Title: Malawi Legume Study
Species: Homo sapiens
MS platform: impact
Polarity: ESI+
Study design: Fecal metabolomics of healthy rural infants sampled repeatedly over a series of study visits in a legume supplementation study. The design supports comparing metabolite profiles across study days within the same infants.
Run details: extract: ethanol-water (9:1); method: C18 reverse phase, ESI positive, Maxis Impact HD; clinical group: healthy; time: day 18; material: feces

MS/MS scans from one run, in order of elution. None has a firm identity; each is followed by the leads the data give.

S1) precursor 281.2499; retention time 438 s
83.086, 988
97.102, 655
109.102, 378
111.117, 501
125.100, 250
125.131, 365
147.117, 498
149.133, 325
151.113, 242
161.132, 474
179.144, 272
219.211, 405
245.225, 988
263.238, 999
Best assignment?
A weak lead: FA 18:2, C18H32O2, [M+H]+. Confidence 0.53.
Peaks: 83.086 C6H11+ | 97.102 C7H13+ | 109.102 C8H13+ | 111.117 C8H15+ | 147.117 C11H15+ | 149.133 C11H17+ | 151.113 C10H15O+ | 179.144 C12H19O+ | 219.211 C16H27+ loss of C2H6O2 | 245.225 C18H29+ loss of 2 H2O | 263.238 C18H31O+ loss of H2O

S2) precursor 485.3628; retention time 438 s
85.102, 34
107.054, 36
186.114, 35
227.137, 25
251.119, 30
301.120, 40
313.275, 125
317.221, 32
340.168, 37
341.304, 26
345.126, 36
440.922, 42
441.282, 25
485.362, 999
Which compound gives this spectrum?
Tentative composition C31H49O4+.

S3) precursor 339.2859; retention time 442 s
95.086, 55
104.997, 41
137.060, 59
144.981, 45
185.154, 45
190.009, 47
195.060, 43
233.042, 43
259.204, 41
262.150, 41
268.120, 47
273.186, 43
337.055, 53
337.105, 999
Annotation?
Tentative composition C19H40NaO3+. Another ion of the same compound would help confirm this. Much of the strong signal is not assigned to this ion.

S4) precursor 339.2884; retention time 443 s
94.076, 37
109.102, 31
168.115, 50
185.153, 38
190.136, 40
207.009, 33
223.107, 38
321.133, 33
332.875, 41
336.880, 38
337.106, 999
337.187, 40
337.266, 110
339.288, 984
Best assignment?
Tentative composition C21H39O3+. This scan alone may not settle the call.

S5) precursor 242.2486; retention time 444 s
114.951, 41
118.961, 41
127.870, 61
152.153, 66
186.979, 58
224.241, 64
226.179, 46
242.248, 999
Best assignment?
Tentative composition C15H32NO+. This scan alone may not settle the call.

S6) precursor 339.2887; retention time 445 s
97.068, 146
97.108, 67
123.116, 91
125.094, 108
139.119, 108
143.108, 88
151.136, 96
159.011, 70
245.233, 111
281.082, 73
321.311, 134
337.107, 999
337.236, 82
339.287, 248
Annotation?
Tentative composition C21H39O3+. This scan alone may not settle the call. Much of the strong signal is not assigned to this ion.

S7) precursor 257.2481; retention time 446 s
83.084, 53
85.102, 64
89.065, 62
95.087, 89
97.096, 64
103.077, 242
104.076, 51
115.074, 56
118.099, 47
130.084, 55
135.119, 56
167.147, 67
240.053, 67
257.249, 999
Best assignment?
Likely formula C16H32O2 ([M+H]+, ion C16H33O2+).

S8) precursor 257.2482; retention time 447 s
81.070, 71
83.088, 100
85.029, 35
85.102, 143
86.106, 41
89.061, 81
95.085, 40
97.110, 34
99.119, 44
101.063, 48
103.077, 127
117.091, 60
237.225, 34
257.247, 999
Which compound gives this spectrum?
The ion is C16H33O2+.

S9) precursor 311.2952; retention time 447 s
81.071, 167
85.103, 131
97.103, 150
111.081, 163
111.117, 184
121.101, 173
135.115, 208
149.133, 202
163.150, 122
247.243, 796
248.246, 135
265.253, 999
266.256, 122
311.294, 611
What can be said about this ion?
A weak lead: FA 18:1 ethyl ester, C20H38O2, [M+H]+. Confidence 0.54.
Peaks: 97.103 C7H13+ | 111.081 C7H11O+ | 111.117 C8H15+ | 121.101 C9H13+ | 149.133 C11H17+ | 247.243 C18H31+ loss of C2H8O2 | 265.253 C18H33O+ loss of C2H6O | 311.294 C20H39O2+ (precursor)

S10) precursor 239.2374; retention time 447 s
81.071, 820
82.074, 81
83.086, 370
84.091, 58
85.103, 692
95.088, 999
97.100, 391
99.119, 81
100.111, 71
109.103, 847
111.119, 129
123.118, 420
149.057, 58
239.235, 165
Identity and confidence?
The ion is C16H31O+. This scan alone may not settle the call.

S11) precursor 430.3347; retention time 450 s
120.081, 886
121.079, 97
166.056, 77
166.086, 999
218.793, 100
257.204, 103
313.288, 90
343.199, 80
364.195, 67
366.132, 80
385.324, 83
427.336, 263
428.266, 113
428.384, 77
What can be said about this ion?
Tentative composition C27H44NO3+. Confidence 0.80.
Peaks: 120.081 C8H10N+ | 166.086 C9H12NO2+ | 313.288 C23H37+

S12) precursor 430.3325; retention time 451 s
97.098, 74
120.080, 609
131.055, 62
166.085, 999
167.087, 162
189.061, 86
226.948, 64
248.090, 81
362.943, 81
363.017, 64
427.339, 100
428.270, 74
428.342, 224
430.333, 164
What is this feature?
The ion is C27H44NO3+. This scan alone may not settle the call. Confidence 0.96.
Peaks: 166.085 C9H12NO2+ | 430.333 C27H44NO3+ (precursor)

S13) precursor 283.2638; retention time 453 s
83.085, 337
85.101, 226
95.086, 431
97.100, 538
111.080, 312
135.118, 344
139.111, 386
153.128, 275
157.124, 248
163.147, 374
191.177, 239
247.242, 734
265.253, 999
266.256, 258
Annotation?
Likely the lipid FA 18:1 (C18H34O2, [M+H]+). Confidence 0.82.
Peaks: 83.085 C6H11+ | 85.101 C6H13+ | 95.086 C7H11+ | 97.100 C7H13+ | 111.080 C7H11O+ | 135.118 C10H15+ | 139.111 C9H15O+ | 153.128 C10H17O+ | 247.242 C18H31+ loss of 2 H2O | 265.253 C18H33O+ loss of H2O

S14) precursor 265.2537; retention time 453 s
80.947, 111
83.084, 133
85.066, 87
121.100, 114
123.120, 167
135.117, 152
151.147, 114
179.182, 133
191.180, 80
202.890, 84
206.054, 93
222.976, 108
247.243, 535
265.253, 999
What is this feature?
The ion is C18H33O+.

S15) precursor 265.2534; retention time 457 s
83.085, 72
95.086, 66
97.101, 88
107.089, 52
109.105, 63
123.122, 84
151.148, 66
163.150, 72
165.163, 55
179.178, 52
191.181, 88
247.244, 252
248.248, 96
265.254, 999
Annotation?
The ion is C18H33O+.

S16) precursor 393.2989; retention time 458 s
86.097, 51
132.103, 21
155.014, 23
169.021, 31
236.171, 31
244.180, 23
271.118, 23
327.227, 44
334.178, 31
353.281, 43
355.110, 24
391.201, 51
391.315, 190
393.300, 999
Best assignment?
Low-mass fragments fit 132.103 C6H14NO2+, 86.097 C5H12N+.

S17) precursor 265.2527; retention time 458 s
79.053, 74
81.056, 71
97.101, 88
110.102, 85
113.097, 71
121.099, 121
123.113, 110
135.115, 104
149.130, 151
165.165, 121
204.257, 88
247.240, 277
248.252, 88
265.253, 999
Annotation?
Likely formula C18H32O ([M+H]+, ion C18H33O+).

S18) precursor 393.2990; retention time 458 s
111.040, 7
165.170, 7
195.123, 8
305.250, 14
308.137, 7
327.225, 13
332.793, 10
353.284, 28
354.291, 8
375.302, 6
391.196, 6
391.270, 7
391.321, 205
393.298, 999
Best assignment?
Tentative composition C22H42NaO4+. Another ion of the same compound would help confirm this.

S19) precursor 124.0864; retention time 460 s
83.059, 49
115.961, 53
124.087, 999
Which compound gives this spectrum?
Tentative composition C6H10N3+. This scan alone may not settle the call.

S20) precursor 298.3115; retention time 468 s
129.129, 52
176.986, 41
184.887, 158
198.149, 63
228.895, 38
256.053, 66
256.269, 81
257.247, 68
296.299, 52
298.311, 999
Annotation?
Tentative composition C19H40NO+.

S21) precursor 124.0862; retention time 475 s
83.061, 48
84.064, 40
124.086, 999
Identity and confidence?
The ion is C6H10N3+. This scan alone may not settle the call. Confidence 0.92.
Peaks: 83.061 C4H7N2+ loss of C2H3N | 124.086 C6H10N3+ (precursor)

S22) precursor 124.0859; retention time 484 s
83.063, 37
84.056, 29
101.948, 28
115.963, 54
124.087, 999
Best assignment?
Tentative composition C6H10N3+. This scan alone may not settle the call.

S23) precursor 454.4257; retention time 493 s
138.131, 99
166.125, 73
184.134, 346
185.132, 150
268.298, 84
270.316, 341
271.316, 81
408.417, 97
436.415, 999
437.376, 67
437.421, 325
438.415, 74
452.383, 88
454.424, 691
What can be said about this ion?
[M+H]+ of C28H55NO3; a weak lead is 10-(octadecylamino)-10-oxodecanoic acid, CCCCCCCCCCCCCCCCCCNC(=O)CCCCCCCCC(=O)O or something close to it. Class: Fatty Acyls. Confidence 0.65.
Peaks: 184.134 C10H18NO2+ | 185.132 C14H17+ | 270.316 C18H40N+ | 436.415 C28H54NO2+ loss of H2O | 454.424 C28H56NO3+ (precursor)
Candidates for C28H55NO3 [M+H]+, with the chance of each: 10-(octadecylamino)-10-oxodecanoic acid, CCCCCCCCCCCCCCCCCCNC(=O)CCCCCCCCC(=O)O 0.65 | other 0.35

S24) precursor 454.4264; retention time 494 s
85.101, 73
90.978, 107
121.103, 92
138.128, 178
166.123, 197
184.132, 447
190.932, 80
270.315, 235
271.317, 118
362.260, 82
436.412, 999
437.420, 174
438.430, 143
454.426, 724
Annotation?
The ion is C28H56NO3+. This scan alone may not settle the call.

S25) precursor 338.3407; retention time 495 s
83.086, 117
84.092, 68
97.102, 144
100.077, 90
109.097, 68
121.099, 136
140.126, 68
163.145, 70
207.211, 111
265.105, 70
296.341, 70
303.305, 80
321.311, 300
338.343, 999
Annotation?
Tentative composition C22H44NO+.

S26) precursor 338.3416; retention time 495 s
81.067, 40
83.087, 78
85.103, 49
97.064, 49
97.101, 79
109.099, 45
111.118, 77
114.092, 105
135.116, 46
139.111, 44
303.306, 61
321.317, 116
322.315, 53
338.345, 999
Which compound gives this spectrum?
A weak lead: FA 22:1 amide, C22H43NO, [M+H]+.

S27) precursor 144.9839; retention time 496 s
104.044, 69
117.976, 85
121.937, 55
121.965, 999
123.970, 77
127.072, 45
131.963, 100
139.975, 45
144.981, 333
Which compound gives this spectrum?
Tentative composition C5H2N2NaS+. This scan alone may not settle the call. Much of the strong signal is not assigned to this ion.

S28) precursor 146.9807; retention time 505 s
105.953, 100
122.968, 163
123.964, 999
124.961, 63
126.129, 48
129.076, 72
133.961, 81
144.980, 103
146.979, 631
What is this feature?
Likely inorganic or metal-containing ion. Confidence 0.80.

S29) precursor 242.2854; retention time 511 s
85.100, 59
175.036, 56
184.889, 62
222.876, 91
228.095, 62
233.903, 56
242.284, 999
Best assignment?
Tentative composition C16H36N+.
